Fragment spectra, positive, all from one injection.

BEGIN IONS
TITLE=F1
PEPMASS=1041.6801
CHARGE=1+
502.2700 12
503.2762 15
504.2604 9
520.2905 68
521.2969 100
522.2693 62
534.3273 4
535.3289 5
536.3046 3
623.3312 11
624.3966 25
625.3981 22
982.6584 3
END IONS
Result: Tentative composition C52H101N2O14P2+. The selected precursor is its M+2 isotope peak. RT = 414 s

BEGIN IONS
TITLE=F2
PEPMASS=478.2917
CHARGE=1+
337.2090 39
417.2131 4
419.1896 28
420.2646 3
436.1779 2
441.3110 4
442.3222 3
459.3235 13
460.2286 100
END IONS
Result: The ion is C23H45NO7P+. This scan alone may not settle the call. Some main peaks are unassigned, so the spectrum may be mixed. RT = 430 s

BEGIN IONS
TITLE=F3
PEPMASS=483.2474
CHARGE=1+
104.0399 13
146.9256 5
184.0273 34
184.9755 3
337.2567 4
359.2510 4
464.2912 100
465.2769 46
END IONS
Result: Tentative composition C23H41NaO7P+. This ion alone may not settle the call. Some main peaks are unassigned, so the spectrum may be mixed. RT = 412 s

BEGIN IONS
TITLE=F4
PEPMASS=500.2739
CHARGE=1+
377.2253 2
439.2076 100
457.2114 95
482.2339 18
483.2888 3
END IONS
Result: The ion is C23H44NNaO7P+. This scan alone may not settle the call. RT = 423 s

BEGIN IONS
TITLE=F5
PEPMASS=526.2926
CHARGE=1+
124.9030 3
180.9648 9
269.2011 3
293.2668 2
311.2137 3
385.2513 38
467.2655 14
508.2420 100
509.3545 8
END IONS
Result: Tentative composition C30H36N7O2+. This scan alone may not settle the call. RT = 406 s

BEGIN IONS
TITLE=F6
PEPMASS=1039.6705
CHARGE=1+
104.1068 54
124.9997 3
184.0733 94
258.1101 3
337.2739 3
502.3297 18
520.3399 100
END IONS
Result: Tentative composition C52H101N2O14P2+. (p = 0.84). RT = 411 s.
Peak formulas, by exact mass: 104.1068 C5H14NO+; 184.0733 C5H15NO4P+

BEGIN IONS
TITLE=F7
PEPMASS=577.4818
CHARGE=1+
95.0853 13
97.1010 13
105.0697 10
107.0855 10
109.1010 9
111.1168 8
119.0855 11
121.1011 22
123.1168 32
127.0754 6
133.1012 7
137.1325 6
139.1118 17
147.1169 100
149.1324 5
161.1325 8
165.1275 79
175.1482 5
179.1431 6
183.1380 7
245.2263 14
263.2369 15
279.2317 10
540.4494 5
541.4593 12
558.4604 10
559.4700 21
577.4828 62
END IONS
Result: Tentative composition C36H65O5+. This scan alone may not settle the call. (p = 0.73). RT = 425 s.
Peak formulas, by exact mass: 95.0853 C7H11+; 97.1010 C7H13+; 105.0697 C8H9+; 107.0855 C8H11+; 109.1010 C8H13+; 111.1168 C8H15+; 119.0855 C9H11+; 121.1011 C9H13+; 123.1168 C9H15+; 127.0754 C7H11O2+; 133.1012 C10H13+; 137.1325 C10H17+; 139.1118 C9H15O+; 147.1169 C11H15+; 149.1324 C11H17+; 161.1325 C12H17+; 165.1275 C11H17O+; 175.1482 C13H19+; 179.1431 C12H19O+; 183.1380 C11H19O2+; 245.2263 C18H29+; 263.2369 C18H31O+; 279.2317 C18H31O2+; 541.4593 C36H61O3+; 559.4700 C36H63O4+; 577.4828 C36H65O5+ precursor

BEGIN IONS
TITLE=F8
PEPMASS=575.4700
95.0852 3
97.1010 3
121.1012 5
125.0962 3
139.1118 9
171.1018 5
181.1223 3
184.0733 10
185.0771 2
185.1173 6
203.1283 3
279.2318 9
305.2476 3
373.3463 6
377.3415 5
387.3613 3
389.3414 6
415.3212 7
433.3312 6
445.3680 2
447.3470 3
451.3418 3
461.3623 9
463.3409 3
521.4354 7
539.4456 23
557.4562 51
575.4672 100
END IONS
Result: By mass alone: 171.1018 C9H15O3+, 139.1118 C9H15O+, 125.0962 C8H13O+, 121.1012 C9H13+, 97.1010 C7H13+, 95.0852 C7H11+. RT = 426 s

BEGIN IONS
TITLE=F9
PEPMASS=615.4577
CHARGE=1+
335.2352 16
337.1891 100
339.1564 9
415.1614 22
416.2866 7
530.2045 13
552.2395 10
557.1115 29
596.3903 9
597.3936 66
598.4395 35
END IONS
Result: The ion is C36H64NaO6+. This ion alone may not settle the call. RT = 425 s

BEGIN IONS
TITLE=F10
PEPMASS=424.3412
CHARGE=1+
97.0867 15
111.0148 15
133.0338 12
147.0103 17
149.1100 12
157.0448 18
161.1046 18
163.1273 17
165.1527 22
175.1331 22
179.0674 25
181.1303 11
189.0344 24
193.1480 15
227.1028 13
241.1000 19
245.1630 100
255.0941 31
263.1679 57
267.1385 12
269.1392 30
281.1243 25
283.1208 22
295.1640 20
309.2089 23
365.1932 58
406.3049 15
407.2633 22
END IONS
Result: Tentative composition C25H46NO4+. RT = 396 s

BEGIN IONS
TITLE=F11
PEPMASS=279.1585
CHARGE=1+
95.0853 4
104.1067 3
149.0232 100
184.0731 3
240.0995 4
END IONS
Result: [M+H]+ of C16H22O4; a weak lead is Dibutyl phthalate, CCCCOC(=O)c1ccccc1C(=O)OCCCC or something close to it. (p = 0.51). RT = 410 s.
Candidates for C16H22O4 [M+H]+, with the chance of each: Dibutyl phthalate, CCCCOC(=O)c1ccccc1C(=O)OCCCC: 51%; Diisobutyl phthalate, CC(C)COC(=O)c1ccccc1C(=O)OCC(C)C: 7%; MEHP, CCCCC(CC)COC(=O)c1ccccc1C(=O)O: 5%; not listed: 37%
Peak formulas, by exact mass: 95.0853 C7H11+; 149.0232 C8H5O3+

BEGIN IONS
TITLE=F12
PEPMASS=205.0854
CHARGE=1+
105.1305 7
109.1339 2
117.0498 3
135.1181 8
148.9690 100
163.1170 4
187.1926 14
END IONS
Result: Tentative composition C12H13O3+. This scan alone may not settle the call. Some main peaks are unassigned, so the spectrum may be mixed. RT = 417 s

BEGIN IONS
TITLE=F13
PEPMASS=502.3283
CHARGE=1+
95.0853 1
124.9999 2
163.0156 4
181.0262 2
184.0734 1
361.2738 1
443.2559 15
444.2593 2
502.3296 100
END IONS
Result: Tentative composition C26H49NO6P+. (p = 0.88). RT = 412 s.
Peak formulas, by exact mass: 124.9999 C2H6O4P+; 163.0156 C5H8O4P+; 181.0262 C5H10O5P+; 184.0734 C5H15NO4P+; 361.2738 C23H37O3+; 443.2559 C23H40O6P+; 502.3296 C26H49NO6P+ precursor

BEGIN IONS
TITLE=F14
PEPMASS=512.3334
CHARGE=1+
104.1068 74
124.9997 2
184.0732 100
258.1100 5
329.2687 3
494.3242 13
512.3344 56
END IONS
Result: Tentatively the lipid LPC 16:0;O (C24H50NO8P, [M+H]+). (p = 0.99). RT = 398 s.
Peak formulas, by exact mass: 104.1068 C5H14NO+; 184.0732 C5H15NO4P+; 258.1100 C8H21NO6P+; 494.3242 C24H49NO7P+; 512.3344 C24H51NO8P+ precursor

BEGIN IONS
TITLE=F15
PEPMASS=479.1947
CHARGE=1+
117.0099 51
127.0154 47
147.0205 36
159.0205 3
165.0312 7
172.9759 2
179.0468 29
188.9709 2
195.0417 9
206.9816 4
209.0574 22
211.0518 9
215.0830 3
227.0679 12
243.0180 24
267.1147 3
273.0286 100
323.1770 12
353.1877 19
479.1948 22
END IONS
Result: Ion C21H37O8P2+, likely [M+H]+ of C21H36O8P2; structure open. (p = 0.81). RT = 398 s.
Candidates for C21H36O8P2 [M+H]+, with the chance of each: COP(=O)(OC)OCC1(CO)COP(Oc2ccc(C(C)(C)C)cc2C(C)(C)C)OC1 (in silico): 13%; not listed: 87%
Peak formulas, by exact mass: 127.0154 C2H8O4P+; 147.0205 C5H8O3P+; 165.0312 C5H10O4P+; 179.0468 C6H12O4P+; 195.0417 C6H12O5P+; 206.9816 C2H9O7P2+; 209.0574 C7H14O5P+; 211.0518 C10H12O3P+; 243.0180 C6H13O6P2+; 273.0286 C7H15O7P2+; 323.1770 C18H28O3P+; 353.1877 C19H30O4P+; 479.1948 C21H37O8P2+ precursor

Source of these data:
Source: Homo sapiens
Mass spectrometer: LTQ Velos ETD
Sample: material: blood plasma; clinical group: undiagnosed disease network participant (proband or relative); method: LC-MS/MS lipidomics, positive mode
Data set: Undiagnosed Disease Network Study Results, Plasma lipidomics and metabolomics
